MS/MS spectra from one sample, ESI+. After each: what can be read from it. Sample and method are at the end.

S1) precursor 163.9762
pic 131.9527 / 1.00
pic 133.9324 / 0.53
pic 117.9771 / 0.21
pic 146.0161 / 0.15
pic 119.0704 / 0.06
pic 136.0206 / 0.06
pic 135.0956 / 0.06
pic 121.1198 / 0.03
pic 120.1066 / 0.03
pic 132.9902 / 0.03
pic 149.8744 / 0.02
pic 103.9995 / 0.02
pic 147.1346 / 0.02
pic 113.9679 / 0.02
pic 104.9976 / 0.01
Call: Reads as inorganic or metal-containing ion. A better scan would help confirm this. It comes off at 442 s.

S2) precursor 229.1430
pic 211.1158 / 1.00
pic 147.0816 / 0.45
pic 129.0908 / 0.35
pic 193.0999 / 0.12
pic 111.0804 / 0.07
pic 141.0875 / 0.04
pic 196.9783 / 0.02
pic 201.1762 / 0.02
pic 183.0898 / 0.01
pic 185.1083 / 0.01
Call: Tentative composition C12H21O4+. A better scan would help confirm this. Some main peaks are unassigned, so the spectrum may be mixed. It comes off at 443 s.

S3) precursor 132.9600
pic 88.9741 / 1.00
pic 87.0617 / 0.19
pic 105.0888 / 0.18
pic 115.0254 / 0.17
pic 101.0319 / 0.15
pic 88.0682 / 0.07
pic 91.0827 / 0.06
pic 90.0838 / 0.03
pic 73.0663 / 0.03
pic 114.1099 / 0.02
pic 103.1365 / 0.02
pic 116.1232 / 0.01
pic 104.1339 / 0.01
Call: Reads as inorganic or metal-containing ion. A better scan would help confirm this. It comes off at 443 s.

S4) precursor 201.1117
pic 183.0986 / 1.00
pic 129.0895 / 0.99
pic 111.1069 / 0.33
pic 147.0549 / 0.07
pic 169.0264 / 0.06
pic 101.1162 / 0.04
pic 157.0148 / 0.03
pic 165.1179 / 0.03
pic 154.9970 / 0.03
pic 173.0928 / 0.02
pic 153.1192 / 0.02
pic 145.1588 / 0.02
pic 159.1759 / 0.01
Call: Tentative composition C10H17O4+. A better scan would help confirm this. It comes off at 443 s.

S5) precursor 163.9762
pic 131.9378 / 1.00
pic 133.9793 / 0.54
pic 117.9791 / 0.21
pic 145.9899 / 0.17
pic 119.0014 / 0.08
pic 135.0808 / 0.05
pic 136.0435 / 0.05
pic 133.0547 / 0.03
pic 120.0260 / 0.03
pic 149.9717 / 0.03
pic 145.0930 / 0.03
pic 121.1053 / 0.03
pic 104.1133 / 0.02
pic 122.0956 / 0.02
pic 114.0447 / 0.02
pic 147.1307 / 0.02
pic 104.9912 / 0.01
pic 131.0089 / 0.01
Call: Reads as inorganic or metal-containing ion. It comes off at 443 s.

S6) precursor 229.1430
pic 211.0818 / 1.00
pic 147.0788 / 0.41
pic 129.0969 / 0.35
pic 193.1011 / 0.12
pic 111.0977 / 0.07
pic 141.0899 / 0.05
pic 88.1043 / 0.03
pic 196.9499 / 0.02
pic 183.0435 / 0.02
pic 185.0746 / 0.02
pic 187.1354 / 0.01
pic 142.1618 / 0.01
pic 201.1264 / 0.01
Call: Tentative composition C12H21O4+. A better scan would help confirm this. Some main peaks are unassigned, so the spectrum may be mixed. It comes off at 444 s.

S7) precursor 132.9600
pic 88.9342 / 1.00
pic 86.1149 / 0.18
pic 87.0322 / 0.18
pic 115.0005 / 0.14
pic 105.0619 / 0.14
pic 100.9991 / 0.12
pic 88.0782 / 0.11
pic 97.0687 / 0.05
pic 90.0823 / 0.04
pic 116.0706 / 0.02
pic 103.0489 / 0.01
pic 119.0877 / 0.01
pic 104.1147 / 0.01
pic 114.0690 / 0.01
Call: Reads as inorganic or metal-containing ion. A better scan would help confirm this. It comes off at 444 s.

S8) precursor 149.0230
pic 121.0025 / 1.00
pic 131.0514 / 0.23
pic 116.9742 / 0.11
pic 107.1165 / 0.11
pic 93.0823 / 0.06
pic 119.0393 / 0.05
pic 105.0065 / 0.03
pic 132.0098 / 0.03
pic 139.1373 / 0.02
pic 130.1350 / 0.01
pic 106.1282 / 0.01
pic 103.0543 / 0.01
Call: Tentative composition C8H5O3+. A better scan would help confirm this. Some main peaks are unassigned, so the spectrum may be mixed. It comes off at 444 s.

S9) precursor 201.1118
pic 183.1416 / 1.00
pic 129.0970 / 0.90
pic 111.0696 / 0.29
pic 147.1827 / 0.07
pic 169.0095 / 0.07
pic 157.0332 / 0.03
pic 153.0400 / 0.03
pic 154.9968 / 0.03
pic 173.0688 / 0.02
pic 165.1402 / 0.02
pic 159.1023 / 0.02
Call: Tentative composition C10H17O4+. A better scan would help confirm this. Some main peaks are unassigned, so the spectrum may be mixed. It comes off at 444 s.

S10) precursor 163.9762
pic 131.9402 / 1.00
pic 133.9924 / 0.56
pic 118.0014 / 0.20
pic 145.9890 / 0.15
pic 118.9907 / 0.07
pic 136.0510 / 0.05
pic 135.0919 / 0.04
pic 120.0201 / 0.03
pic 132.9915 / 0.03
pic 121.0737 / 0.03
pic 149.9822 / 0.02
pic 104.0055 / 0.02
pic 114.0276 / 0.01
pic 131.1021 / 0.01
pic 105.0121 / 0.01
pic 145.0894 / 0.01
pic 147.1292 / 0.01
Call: Reads as inorganic or metal-containing ion. A better scan would help confirm this. It comes off at 445 s.

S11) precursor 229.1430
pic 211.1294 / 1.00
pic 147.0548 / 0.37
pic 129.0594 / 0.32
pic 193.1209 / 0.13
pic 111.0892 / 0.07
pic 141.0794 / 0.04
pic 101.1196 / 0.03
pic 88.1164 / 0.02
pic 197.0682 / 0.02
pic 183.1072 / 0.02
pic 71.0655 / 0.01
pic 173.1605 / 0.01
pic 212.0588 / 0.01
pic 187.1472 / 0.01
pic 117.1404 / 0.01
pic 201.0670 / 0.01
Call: Tentative composition C12H21O4+. A better scan would help confirm this. It comes off at 445 s.

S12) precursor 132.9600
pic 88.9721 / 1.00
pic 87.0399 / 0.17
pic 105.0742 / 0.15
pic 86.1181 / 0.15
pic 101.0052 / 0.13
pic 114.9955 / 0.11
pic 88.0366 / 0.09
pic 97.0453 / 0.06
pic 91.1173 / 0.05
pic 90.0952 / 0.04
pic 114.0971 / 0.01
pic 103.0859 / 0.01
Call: Reads as inorganic or metal-containing ion. A better scan would help confirm this. It comes off at 445 s.

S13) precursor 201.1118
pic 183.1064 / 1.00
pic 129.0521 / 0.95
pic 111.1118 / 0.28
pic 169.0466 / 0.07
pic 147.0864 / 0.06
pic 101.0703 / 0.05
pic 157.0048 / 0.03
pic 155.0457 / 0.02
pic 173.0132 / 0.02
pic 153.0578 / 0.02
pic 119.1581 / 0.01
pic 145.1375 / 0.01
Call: Tentative composition C10H17O4+. A better scan would help confirm this. Some main peaks are unassigned, so the spectrum may be mixed. It comes off at 446 s.

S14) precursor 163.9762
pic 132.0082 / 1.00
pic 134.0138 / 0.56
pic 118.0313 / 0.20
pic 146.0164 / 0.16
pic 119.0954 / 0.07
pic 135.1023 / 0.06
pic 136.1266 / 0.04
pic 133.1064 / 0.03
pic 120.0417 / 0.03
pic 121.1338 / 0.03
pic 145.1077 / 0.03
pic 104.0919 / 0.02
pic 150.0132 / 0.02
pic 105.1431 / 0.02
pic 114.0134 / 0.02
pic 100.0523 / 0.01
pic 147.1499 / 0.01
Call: Reads as inorganic or metal-containing ion. A better scan would help confirm this. It comes off at 446 s.

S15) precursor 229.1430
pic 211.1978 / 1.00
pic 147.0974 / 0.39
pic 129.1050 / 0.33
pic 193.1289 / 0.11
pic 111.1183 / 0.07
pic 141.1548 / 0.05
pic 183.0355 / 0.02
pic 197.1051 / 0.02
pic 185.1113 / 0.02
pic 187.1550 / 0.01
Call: Tentative composition C12H21O4+. A better scan would help confirm this. Some main peaks are unassigned, so the spectrum may be mixed. It comes off at 446 s.

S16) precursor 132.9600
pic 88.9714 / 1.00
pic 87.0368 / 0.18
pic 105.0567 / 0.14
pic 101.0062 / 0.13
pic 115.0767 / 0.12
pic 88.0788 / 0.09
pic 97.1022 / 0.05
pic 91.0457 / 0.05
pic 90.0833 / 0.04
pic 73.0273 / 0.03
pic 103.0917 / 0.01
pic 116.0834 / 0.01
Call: Reads as inorganic or metal-containing ion. A better scan would help confirm this. It comes off at 446 s.

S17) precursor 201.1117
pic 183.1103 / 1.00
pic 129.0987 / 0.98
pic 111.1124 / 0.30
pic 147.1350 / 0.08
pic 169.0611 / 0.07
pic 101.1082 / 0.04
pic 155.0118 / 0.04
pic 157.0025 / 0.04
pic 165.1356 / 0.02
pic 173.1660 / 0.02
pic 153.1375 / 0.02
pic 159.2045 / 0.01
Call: Tentative composition C10H17O4+. A better scan would help confirm this. Some main peaks are unassigned, so the spectrum may be mixed. It comes off at 447 s.

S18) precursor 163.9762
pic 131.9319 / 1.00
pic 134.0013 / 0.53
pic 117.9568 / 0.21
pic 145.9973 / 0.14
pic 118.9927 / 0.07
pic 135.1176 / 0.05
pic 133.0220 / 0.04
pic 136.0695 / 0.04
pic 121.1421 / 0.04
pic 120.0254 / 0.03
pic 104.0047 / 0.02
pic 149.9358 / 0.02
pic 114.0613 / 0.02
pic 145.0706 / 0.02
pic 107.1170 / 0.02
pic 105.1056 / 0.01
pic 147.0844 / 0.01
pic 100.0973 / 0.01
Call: Reads as inorganic or metal-containing ion. A better scan would help confirm this. It comes off at 447 s.

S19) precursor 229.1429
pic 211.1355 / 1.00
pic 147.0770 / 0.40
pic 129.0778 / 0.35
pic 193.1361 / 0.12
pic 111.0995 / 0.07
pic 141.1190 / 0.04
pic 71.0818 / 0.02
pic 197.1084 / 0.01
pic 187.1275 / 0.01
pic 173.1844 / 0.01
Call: Tentative composition C12H21O4+. A better scan would help confirm this. It comes off at 447 s.

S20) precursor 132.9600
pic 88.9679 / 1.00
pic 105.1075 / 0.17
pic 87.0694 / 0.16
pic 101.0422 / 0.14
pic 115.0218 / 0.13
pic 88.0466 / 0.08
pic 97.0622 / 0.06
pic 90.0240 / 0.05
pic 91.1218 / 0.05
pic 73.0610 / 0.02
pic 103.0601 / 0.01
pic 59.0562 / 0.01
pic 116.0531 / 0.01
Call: Reads as inorganic or metal-containing ion. A better scan would help confirm this. It comes off at 448 s.

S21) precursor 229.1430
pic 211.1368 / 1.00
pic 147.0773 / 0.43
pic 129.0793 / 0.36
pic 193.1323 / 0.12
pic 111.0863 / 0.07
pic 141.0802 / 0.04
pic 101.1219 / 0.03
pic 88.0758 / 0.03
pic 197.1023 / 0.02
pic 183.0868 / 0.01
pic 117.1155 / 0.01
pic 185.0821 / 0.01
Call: Tentative composition C12H21O4+. A better scan would help confirm this. Some main peaks are unassigned, so the spectrum may be mixed. It comes off at 448 s.

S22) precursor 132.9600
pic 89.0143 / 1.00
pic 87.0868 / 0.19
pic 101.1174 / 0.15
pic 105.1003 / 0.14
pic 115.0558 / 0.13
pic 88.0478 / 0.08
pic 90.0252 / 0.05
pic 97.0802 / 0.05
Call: Reads as inorganic or metal-containing ion. A better scan would help confirm this. It comes off at 449 s.

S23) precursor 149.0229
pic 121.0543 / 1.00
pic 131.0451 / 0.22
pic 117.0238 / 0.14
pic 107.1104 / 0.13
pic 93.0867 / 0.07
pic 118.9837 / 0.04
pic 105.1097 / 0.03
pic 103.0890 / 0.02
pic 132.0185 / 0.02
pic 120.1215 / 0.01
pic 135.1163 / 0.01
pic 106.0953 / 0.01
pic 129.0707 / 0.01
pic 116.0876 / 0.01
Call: Tentative composition C8H5O3+. A better scan would help confirm this. Some main peaks are unassigned, so the spectrum may be mixed. It comes off at 449 s.

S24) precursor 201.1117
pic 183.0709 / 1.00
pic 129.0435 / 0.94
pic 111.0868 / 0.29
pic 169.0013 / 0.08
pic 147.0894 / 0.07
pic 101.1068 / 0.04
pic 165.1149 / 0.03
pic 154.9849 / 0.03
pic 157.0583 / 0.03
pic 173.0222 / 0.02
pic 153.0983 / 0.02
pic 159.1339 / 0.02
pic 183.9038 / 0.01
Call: Tentative composition C10H17O4+. A better scan would help confirm this. Some main peaks are unassigned, so the spectrum may be mixed. It comes off at 449 s.

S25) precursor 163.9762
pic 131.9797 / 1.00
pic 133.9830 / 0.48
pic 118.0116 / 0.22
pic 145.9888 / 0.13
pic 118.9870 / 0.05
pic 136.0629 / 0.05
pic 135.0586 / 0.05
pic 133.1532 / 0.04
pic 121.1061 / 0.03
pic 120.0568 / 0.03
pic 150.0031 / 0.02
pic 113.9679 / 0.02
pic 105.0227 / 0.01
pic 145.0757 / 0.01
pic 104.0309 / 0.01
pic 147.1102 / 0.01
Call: Reads as inorganic or metal-containing ion. A better scan would help confirm this. It comes off at 449 s.

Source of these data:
Organism: Homo sapiens
Mass spectrometer: LTQ Orbitrap Velos (Thermo Scientific)
Material: maternal plasma
Title: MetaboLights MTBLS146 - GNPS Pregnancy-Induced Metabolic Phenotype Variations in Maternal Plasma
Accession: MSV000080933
